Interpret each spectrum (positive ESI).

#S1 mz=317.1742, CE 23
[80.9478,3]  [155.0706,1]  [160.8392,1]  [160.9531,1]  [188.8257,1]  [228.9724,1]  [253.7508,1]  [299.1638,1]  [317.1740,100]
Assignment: Composition C19H25O4+; not identified further. A better scan would help confirm this. Retention 1.7 min.

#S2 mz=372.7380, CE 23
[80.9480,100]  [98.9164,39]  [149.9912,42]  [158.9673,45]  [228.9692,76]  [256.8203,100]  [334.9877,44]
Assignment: Likely inorganic or metal-containing ion. Confidence 0.65. Retention 1.7 min.

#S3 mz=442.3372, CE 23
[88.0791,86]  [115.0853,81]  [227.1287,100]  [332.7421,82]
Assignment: Best ion formula, uncertain: C21H48NO8+. A better scan would help confirm this. Retention 1.7 min.

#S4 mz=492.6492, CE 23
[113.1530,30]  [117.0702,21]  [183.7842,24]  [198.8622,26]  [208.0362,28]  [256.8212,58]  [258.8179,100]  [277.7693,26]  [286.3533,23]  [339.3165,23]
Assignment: Likely inorganic or metal-containing ion. A better scan would help confirm this. Confidence 0.78. Retention 1.7 min.

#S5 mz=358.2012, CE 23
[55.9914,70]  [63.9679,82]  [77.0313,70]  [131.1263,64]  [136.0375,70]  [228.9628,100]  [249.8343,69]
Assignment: Best ion formula, uncertain: C21H28NO4+. A better scan would help confirm this. Retention 1.7 min.

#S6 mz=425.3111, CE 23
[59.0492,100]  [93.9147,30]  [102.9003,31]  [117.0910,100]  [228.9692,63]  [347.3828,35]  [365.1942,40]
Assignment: Likely PPG (7), CC(O)COC(C)COC(C)COC(C)COC(C)COC(C)COC(C)CO (C21H44O8, [M+H]+). Confidence 0.85. Retention 1.7 min.
Chance of each structure for C21H44O8 [M+H]+: PPG (7), CC(O)COC(C)COC(C)COC(C)COC(C)COC(C)COC(C)CO, p=0.85; something else, p=0.15
Assigned peaks: 59.0492 = C3H7O+; 117.0910 = C6H13O2+

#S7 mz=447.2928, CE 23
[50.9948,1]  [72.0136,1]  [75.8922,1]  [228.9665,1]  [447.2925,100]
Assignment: Composition C21H44NaO8+; not identified further. Another ion of the same compound would help confirm this. Retention 1.8 min.

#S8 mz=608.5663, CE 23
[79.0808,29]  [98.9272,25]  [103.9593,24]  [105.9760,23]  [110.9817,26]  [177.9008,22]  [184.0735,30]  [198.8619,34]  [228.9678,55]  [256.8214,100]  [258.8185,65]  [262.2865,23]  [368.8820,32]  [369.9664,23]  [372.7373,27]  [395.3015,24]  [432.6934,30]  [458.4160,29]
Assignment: Likely inorganic or metal-containing ion. Confidence 0.65. Retention 1.8 min.

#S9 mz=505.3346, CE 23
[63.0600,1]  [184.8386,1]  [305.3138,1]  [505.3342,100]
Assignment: Composition C24H50NaO9+; not identified further. Another ion of the same compound would help confirm this. Retention 1.8 min.

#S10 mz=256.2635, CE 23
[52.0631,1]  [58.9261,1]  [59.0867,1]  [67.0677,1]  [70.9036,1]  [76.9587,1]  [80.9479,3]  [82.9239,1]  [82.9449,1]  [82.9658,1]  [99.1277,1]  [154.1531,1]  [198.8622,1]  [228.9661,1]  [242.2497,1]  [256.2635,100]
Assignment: Best ion formula, uncertain: C16H34NO+. A better scan would help confirm this. Retention 1.8 min.

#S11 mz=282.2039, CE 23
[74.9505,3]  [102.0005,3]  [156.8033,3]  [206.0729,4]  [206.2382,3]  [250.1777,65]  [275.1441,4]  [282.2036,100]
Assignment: Best ion formula, uncertain: C14H29NNaO3+. A better scan would help confirm this. Confidence 0.81. Retention 1.9 min.
Assigned peaks: 250.1777 = C13H25NNaO2+ (CH4O lost); 282.2036 = C14H29NNaO3+ precursor

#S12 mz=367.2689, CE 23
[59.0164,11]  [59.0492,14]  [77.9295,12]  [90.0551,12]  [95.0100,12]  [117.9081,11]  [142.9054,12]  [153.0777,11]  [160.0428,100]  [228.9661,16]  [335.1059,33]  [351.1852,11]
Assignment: No formula scored well. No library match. Retention 1.9 min.

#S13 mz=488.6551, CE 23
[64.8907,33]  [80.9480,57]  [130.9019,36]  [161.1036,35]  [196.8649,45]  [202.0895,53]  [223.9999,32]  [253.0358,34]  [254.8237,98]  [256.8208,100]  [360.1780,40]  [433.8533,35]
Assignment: Likely inorganic or metal-containing ion. Confidence 0.65. Retention 1.9 min.

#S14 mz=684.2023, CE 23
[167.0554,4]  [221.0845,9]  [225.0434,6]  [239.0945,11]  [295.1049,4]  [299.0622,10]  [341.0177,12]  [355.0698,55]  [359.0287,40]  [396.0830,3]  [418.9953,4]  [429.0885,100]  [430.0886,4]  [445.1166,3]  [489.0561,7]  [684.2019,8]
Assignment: Likely siloxane background ion. Confidence 0.95. Retention 1.9 min.

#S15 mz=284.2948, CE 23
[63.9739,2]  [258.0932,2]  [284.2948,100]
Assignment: Composition C18H38NO+; not identified further. A better scan would help confirm this. Retention 1.9 min.

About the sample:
Organism: Homo sapiens
Acquired on: Thermo Orbitrap Exploris 240
Sample metadata: time: 24 hours post infection; treatment: mock infection; strain: HFF-hTERT fibroblasts; material: cultured fibroblast cells; sample source: Primary human fibroblast cells (HFF); infection status: Uninfected
Study: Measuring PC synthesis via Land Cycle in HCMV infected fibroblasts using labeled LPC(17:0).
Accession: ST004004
